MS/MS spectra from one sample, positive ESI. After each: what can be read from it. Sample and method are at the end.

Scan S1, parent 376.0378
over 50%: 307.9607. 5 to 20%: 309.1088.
Ion formula probably C15H17Cl3N3O2+. A better scan would help confirm this. Some main peaks are unassigned, so the spectrum may be mixed. tR 2411 s. Collision energy 35.

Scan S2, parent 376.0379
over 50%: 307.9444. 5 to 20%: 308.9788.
Ion formula probably C15H17Cl3N3O2+. A better scan would help confirm this. Some main peaks are unassigned, so the spectrum may be mixed. tR 2404 s. Collision energy 35.

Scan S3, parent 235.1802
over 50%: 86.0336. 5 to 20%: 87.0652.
Ion formula probably C14H23N2O+. Some main peaks are unassigned, so the spectrum may be mixed. tR 2412 s. Collision energy 35.

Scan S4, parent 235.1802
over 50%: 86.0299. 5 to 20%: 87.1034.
Ion formula probably C14H23N2O+. Some main peaks are unassigned, so the spectrum may be mixed. tR 2406 s. Collision energy 35.

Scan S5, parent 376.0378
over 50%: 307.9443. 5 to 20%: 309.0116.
Ion formula probably C15H17Cl3N3O2+. A better scan would help confirm this. Some main peaks are unassigned, so the spectrum may be mixed. tR 2406 s. Collision energy 35.

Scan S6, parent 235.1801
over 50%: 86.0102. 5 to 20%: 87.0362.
Ion formula probably C14H23N2O+. Some main peaks are unassigned, so the spectrum may be mixed. tR 2409 s. Collision energy 35.

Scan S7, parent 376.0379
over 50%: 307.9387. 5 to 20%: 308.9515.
Ion formula probably C15H17Cl3N3O2+. A better scan would help confirm this. Some main peaks are unassigned, so the spectrum may be mixed. tR 2408 s. Collision energy 35.

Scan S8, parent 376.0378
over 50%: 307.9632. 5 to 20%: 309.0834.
Ion formula probably C15H17Cl3N3O2+. A better scan would help confirm this. Some main peaks are unassigned, so the spectrum may be mixed. tR 2409 s. Collision energy 35.

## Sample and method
Species named by the depositors: Cucurbita maxima
MS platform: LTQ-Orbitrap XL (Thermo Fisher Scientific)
This injection: treatment: raw; isolate: KDRI2022_SE67_CM0001; organism: Cucurbita maxima; tissue: fruit
Data set: LC-MS analysis of boiled squash
Repository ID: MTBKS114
